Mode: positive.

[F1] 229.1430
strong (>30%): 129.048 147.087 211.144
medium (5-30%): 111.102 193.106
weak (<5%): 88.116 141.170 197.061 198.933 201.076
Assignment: Ion formula probably C12H21O4+. This scan alone may not settle the call. Much of the strong signal is not assigned to this ion. RT 7.9 min.

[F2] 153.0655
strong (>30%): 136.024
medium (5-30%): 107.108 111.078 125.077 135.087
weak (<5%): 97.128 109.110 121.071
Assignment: Ion formula probably C7H9N2O2+. This scan alone may not settle the call. Much of the strong signal is not assigned to this ion. RT 7.9 min.

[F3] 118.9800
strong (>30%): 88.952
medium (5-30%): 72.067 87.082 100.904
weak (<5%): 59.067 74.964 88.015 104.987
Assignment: Likely inorganic or metal-containing ion. RT 7.9 min.

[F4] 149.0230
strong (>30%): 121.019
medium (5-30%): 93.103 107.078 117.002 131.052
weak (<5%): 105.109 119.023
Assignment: Ion formula probably C8H5O3+. This scan alone may not settle the call. Much of the strong signal is not assigned to this ion. RT 7.9 min.

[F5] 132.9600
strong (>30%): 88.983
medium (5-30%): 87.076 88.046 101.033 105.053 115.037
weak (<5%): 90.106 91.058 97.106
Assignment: Likely inorganic or metal-containing ion. This scan alone may not settle the call. RT 7.9 min.

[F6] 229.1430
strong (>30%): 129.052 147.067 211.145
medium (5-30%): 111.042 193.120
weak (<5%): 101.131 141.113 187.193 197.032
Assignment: Ion formula probably C12H21O4+. This scan alone may not settle the call. Much of the strong signal is not assigned to this ion. RT 7.9 min.

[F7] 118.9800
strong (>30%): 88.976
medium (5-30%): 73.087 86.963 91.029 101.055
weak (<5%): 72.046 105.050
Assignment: Likely inorganic or metal-containing ion. This scan alone may not settle the call. RT 7.9 min.

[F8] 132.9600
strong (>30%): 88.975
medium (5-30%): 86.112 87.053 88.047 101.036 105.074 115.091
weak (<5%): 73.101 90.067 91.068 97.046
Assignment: Likely inorganic or metal-containing ion. This scan alone may not settle the call. RT 7.9 min.

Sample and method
Organism or sample type: Homo sapiens
MS platform: LTQ Orbitrap Velos (Thermo Scientific)
Material: maternal plasma
Data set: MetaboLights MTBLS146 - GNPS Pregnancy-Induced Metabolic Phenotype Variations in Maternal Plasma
